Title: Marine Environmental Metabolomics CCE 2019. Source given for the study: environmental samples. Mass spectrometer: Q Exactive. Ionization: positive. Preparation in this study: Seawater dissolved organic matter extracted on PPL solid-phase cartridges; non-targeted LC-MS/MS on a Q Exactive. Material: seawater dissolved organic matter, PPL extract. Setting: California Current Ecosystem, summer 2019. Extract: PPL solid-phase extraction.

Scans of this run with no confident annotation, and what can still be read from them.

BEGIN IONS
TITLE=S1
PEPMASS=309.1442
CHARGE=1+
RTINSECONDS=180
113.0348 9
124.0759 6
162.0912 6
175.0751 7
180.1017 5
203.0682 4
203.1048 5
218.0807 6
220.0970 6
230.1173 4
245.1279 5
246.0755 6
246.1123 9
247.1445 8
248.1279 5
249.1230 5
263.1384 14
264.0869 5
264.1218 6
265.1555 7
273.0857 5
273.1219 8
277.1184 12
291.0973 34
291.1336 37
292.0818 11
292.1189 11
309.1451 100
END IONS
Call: Composition C15H21N2O5+; not identified further.

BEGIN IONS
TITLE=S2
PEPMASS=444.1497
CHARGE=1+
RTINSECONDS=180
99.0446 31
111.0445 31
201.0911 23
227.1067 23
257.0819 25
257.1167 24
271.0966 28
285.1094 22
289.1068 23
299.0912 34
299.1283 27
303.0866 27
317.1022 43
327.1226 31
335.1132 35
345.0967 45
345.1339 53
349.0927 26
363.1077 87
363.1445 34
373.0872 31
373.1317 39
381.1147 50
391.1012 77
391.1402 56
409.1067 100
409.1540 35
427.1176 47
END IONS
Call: Ion C19H26NO11+, likely [M+NH4]+ of C19H22O11; structure open.

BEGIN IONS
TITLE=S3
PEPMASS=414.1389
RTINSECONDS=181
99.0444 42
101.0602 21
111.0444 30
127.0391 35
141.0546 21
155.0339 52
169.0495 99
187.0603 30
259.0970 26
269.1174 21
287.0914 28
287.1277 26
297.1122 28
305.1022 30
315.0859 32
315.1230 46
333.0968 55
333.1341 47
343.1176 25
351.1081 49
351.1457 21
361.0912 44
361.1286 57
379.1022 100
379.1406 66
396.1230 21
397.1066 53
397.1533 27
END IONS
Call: Ion C18H24NO10+, likely [M+NH4]+ of C18H20O10; structure open. Estimated probability 0.90.
Peak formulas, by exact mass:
- 379.1022: C18H19O9+
- 351.1081: C17H19O8+
- 333.0968: C17H17O7+
- 305.1022: C16H17O6+
- 287.1277: C17H19O4+
- 287.0914: C16H15O5+
- 269.1174: C17H17O3+
- 259.0970: C15H15O4+
- 187.0603: C8H11O5+
- 169.0495: C8H9O4+
- 155.0339: C7H7O4+
- 141.0546: C7H9O3+
- 127.0391: C6H7O3+
- 111.0444: C6H7O2+
- 101.0602: C5H9O2+
- 99.0444: C5H7O2+

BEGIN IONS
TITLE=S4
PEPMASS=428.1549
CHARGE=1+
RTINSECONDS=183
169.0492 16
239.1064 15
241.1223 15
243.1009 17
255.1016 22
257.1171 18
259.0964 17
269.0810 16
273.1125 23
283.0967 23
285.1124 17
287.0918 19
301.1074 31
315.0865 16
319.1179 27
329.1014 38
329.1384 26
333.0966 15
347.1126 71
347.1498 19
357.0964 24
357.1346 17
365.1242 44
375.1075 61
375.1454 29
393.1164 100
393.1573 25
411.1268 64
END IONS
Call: Ion C19H26NO10+, likely [M+NH4]+ of C19H22O10; structure open. Estimated probability 0.89.
Peak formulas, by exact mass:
- 375.1075: C19H19O8+
- 365.1242: C18H21O8+
- 347.1126: C18H19O7+
- 319.1179: C17H19O6+
- 315.0865: C17H15O6+
- 301.1074: C17H17O5+
- 287.0918: C16H15O5+
- 285.1124: C17H17O4+
- 283.0967: C17H15O4+
- 273.1125: C16H17O4+
- 269.0810: C16H13O4+
- 259.0964: C15H15O4+
- 257.1171: C16H17O3+
- 255.1016: C16H15O3+
- 241.1223: C16H17O2+
- 169.0492: C8H9O4+

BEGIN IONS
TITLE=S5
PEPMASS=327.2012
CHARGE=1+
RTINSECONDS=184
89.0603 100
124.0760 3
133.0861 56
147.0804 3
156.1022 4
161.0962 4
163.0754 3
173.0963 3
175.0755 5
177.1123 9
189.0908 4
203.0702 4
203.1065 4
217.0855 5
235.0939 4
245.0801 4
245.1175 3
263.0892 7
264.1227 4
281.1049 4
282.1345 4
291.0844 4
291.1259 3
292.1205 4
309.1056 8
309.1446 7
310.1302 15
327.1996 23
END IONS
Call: [M+H]+ of C14H30O8; a weak lead is heptaethylene glycol, OCCOCCOCCOCCOCCOCCOCCO or something close to it. Estimated probability 0.70.
Structure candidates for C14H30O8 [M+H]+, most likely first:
- 0.14 heptaethylene glycol, OCCOCCOCCOCCOCCOCCOCCO
- 0.86 other
Peak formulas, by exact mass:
- 327.1996: C14H31O8+ (precursor)
- 177.1123: C8H17O4+
- 175.0755: C11H11O2+
- 133.0861: C6H13O3+
- 89.0603: C4H9O2+

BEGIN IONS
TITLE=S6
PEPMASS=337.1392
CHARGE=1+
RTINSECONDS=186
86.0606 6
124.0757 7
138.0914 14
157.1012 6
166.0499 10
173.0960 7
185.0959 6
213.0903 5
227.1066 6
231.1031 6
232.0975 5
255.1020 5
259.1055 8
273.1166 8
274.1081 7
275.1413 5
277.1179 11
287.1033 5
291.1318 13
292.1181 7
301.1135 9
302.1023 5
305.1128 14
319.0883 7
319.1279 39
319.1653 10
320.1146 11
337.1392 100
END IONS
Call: Tentative composition C16H21N2O6+.

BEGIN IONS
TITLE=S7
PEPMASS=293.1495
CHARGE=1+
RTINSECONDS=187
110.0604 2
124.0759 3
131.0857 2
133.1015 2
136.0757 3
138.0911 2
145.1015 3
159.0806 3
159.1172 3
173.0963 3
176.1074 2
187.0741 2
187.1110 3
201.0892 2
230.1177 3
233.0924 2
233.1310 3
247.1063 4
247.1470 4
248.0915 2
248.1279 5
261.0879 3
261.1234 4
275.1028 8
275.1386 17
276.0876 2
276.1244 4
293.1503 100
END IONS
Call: Ion C15H21N2O4+, likely [M+H]+ of C15H20N2O4; structure open.

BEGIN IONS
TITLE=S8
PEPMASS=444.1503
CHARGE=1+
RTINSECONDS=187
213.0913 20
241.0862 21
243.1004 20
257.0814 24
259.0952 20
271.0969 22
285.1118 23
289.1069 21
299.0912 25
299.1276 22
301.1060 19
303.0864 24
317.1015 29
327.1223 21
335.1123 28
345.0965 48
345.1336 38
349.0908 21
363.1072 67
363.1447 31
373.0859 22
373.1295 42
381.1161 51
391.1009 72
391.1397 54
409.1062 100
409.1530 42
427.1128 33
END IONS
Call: Ion C19H26NO11+, likely [M+NH4]+ of C19H22O11; structure open.

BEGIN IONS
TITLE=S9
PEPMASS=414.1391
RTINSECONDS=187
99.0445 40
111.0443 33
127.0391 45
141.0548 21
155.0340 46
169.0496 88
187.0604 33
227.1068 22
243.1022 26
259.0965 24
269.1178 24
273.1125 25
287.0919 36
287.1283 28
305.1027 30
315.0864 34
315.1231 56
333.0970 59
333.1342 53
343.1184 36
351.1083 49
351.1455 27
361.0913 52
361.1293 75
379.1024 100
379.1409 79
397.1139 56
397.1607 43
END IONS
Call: Ion C18H24NO10+, likely [M+NH4]+ of C18H20O10; structure open. Estimated probability 0.89.
Peak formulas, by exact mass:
- 397.1139: C18H21O10+
- 379.1024: C18H19O9+
- 351.1083: C17H19O8+
- 333.0970: C17H17O7+
- 315.0864: C17H15O6+
- 305.1027: C16H17O6+
- 287.1283: C17H19O4+
- 287.0919: C16H15O5+
- 273.1125: C16H17O4+
- 269.1178: C17H17O3+
- 259.0965: C15H15O4+
- 243.1022: C15H15O3+
- 227.1068: C15H15O2+
- 187.0604: C8H11O5+
- 169.0496: C8H9O4+
- 155.0340: C7H7O4+
- 141.0548: C7H9O3+
- 127.0391: C6H7O3+
- 111.0443: C6H7O2+
- 99.0445: C5H7O2+

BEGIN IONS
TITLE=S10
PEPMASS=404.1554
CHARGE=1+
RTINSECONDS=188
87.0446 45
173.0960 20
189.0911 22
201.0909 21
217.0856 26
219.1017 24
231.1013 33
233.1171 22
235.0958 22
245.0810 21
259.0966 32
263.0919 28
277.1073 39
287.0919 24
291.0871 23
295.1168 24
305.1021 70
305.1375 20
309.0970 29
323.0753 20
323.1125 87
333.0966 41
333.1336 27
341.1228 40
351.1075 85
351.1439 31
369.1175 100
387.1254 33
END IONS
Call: Ion C17H26NO10+, likely [M+NH4]+ of C17H22O10; structure open. Estimated probability 0.95.
Peak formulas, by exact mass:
- 351.1075: C17H19O8+
- 323.1125: C16H19O7+
- 309.0970: C15H17O7+
- 305.1021: C16H17O6+
- 291.0871: C15H15O6+
- 287.0919: C16H15O5+
- 277.1073: C15H17O5+
- 263.0919: C14H15O5+
- 259.0966: C15H15O4+
- 245.0810: C14H13O4+
- 233.1171: C14H17O3+
- 231.1013: C14H15O3+
- 219.1017: C13H15O3+
- 217.0856: C13H13O3+
- 201.0909: C13H13O2+
- 189.0911: C12H13O2+
- 173.0960: C12H13O+
- 87.0446: C4H7O2+

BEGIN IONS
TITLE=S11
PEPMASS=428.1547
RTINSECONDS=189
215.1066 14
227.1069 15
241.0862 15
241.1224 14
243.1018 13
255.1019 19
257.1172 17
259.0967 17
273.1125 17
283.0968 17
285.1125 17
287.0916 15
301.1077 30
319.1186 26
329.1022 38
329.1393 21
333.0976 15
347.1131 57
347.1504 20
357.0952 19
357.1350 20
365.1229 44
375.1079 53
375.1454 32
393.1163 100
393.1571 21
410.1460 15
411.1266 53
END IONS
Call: Ion C19H26NO10+, likely [M+NH4]+ of C19H22O10; structure open. Estimated probability 0.90.
Peak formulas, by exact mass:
- 410.1460: C19H24NO9+
- 375.1079: C19H19O8+
- 365.1229: C18H21O8+
- 347.1131: C18H19O7+
- 333.0976: C17H17O7+
- 329.1022: C18H17O6+
- 319.1186: C17H19O6+
- 301.1077: C17H17O5+
- 287.0916: C16H15O5+
- 285.1125: C17H17O4+
- 283.0968: C17H15O4+
- 273.1125: C16H17O4+
- 259.0967: C15H15O4+
- 257.1172: C16H17O3+
- 255.1019: C16H15O3+
- 243.1018: C15H15O3+
- 241.1224: C16H17O2+
- 227.1069: C15H15O2+
- 215.1066: C14H15O2+

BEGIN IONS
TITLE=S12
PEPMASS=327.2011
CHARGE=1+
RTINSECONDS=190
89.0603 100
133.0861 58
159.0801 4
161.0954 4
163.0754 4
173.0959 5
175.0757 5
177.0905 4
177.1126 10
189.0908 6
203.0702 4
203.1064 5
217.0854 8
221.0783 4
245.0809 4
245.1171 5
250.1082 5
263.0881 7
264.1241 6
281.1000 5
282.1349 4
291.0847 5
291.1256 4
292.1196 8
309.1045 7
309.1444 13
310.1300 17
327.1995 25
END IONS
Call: [M+H]+ of C14H30O8; a weak lead is heptaethylene glycol, OCCOCCOCCOCCOCCOCCOCCO or something close to it. Estimated probability 0.69.
Structure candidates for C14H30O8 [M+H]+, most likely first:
- 0.14 heptaethylene glycol, OCCOCCOCCOCCOCCOCCOCCO
- 0.86 other
Peak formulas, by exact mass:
- 327.1995: C14H31O8+ (precursor)
- 177.1126: C8H17O4+
- 177.0905: C11H13O2+
- 175.0757: C11H11O2+
- 173.0959: C12H13O+
- 163.0754: C10H11O2+
- 159.0801: C11H11O+
- 133.0861: C6H13O3+
- 89.0603: C4H9O2+

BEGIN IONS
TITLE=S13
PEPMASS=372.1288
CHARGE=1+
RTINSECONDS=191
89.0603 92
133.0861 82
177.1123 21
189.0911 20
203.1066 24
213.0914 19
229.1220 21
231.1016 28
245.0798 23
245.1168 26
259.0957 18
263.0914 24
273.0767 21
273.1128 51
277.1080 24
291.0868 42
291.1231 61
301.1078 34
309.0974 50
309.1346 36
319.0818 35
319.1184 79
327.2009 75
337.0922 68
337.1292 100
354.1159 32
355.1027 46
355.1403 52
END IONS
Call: Ion C16H22NO9+, likely [M+NH4]+ of C16H18O9; structure open. Estimated probability 0.99.
Peak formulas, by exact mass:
- 355.1027: C16H19O9+
- 337.0922: C16H17O8+
- 319.0818: C16H15O7+
- 309.0974: C15H17O7+
- 291.0868: C15H15O6+
- 277.1080: C15H17O5+
- 273.0767: C15H13O5+
- 263.0914: C14H15O5+
- 231.1016: C14H15O3+
- 213.0914: C14H13O2+
- 203.1066: C13H15O2+
- 189.0911: C12H13O2+
- 177.1123: C8H17O4+
- 133.0861: C6H13O3+
- 89.0603: C4H9O2+

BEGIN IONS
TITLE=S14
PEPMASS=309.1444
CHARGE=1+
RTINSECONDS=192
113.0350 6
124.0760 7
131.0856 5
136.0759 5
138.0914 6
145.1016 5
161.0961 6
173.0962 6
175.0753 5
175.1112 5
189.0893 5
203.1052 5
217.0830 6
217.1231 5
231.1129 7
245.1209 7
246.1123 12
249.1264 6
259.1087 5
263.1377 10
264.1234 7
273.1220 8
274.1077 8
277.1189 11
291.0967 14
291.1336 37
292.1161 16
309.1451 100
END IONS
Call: Composition C15H21N2O5+; not identified further. Estimated probability 0.99.
Peak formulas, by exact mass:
- 309.1451: C15H21N2O5+ (precursor)
- 277.1189: C14H17N2O4+
- 274.1077: C15H16NO4+
- 264.1234: C14H18NO4+
- 259.1087: C14H15N2O3+
- 246.1123: C14H16NO3+
- 231.1129: C13H15N2O2+
- 217.1231: C14H17O2+
- 217.0830: C8H13N2O5+
- 175.0753: C11H11O2+
- 173.0962: C12H13O+
- 161.0961: C11H13O+
- 145.1016: C11H13+
- 138.0914: C8H12NO+
- 136.0759: C8H10NO+
- 131.0856: C10H11+
- 124.0760: C7H10NO+
- 113.0350: C4H5N2O2+

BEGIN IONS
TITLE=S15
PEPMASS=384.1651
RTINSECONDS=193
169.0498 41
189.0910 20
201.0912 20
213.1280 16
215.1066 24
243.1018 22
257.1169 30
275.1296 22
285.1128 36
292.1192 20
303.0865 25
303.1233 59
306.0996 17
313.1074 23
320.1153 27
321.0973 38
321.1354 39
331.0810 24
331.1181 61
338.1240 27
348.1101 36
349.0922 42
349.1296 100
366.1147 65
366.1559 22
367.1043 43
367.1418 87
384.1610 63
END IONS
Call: Neutral losses: H2O to 366.1559, H2O + NH3 to 349.1296, C2H6O to 338.1240.

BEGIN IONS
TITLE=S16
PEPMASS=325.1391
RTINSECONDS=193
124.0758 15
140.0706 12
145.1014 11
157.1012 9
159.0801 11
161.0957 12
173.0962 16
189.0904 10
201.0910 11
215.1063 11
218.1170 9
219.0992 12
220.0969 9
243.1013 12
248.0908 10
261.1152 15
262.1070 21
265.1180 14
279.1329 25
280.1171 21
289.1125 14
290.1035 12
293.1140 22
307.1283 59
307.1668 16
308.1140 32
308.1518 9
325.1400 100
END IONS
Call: Tentative composition C15H21N2O6+. Estimated probability 0.81.
Peak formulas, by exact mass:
- 325.1400: C15H21N2O6+ (precursor)
- 308.1140: C15H18NO6+
- 293.1140: C14H17N2O5+
- 290.1035: C15H16NO5+
- 220.0969: C12H14NO3+
- 215.1063: C14H15O2+
- 201.0910: C13H13O2+
- 173.0962: C12H13O+
- 161.0957: C11H13O+
- 159.0801: C11H11O+
- 157.1012: C12H13+
- 145.1014: C11H13+
- 140.0706: C7H10NO2+
- 124.0758: C7H10NO+

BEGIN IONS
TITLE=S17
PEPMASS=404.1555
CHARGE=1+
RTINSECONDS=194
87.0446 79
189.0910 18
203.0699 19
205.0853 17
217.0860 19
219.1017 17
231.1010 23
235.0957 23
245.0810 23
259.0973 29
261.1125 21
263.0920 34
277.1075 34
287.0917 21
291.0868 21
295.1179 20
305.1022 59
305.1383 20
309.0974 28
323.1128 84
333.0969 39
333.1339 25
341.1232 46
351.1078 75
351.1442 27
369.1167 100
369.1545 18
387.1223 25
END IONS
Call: Ion C17H26NO10+, likely [M+NH4]+ of C17H22O10; structure open. Estimated probability 0.96.
Peak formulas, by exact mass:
- 351.1078: C17H19O8+
- 341.1232: C16H21O8+
- 333.0969: C17H17O7+
- 323.1128: C16H19O7+
- 309.0974: C15H17O7+
- 305.1022: C16H17O6+
- 295.1179: C15H19O6+
- 291.0868: C15H15O6+
- 287.0917: C16H15O5+
- 277.1075: C15H17O5+
- 263.0920: C14H15O5+
- 261.1125: C15H17O4+
- 259.0973: C15H15O4+
- 245.0810: C14H13O4+
- 219.1017: C13H15O3+
- 217.0860: C13H13O3+
- 189.0910: C12H13O2+
- 87.0446: C4H7O2+

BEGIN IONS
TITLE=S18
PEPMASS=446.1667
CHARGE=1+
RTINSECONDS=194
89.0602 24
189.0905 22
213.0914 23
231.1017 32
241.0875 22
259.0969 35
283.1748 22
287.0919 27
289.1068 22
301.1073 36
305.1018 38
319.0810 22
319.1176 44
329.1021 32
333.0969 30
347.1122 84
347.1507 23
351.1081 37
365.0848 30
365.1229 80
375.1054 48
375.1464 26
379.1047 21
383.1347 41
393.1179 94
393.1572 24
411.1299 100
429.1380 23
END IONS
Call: Ion C19H28NO11+, likely [M+NH4]+ of C19H24O11; structure open. A better scan would help confirm this. Estimated probability 0.77.
Peak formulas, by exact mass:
- 411.1299: C19H23O10+
- 393.1179: C19H21O9+
- 383.1347: C18H23O9+
- 379.1047: C18H19O9+
- 365.1229: C18H21O8+
- 351.1081: C17H19O8+
- 333.0969: C17H17O7+
- 329.1021: C18H17O6+
- 319.1176: C17H19O6+
- 319.0810: C16H15O7+
- 305.1018: C16H17O6+
- 301.1073: C17H17O5+
- 287.0919: C16H15O5+
- 241.0875: C15H13O3+
- 231.1017: C14H15O3+
- 213.0914: C14H13O2+
- 89.0602: C4H9O2+

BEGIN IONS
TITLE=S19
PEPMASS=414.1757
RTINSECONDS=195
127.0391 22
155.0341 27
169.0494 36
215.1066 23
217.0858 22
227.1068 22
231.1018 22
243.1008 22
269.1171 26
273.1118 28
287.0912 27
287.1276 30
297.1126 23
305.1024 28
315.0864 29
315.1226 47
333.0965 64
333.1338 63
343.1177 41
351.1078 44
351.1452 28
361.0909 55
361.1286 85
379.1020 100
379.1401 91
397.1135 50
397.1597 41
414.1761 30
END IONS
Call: Ion C19H28NO9+, likely [M+NH4]+ of C19H24O9; structure open. Estimated probability 0.96.
Peak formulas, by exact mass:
- 414.1761: C19H28NO9+ (precursor)
- 379.1401: C19H23O8+
- 361.1286: C19H21O7+
- 351.1452: C18H23O7+
- 351.1078: C17H19O8+
- 343.1177: C19H19O6+
- 333.1338: C18H21O6+
- 315.1226: C18H19O5+
- 315.0864: C17H15O6+
- 305.1024: C16H17O6+
- 297.1126: C18H17O4+
- 287.0912: C16H15O5+
- 269.1171: C17H17O3+
- 231.1018: C14H15O3+
- 227.1068: C15H15O2+
- 217.0858: C13H13O3+
- 215.1066: C14H15O2+
- 169.0494: C8H9O4+
- 155.0341: C7H7O4+
- 127.0391: C6H7O3+
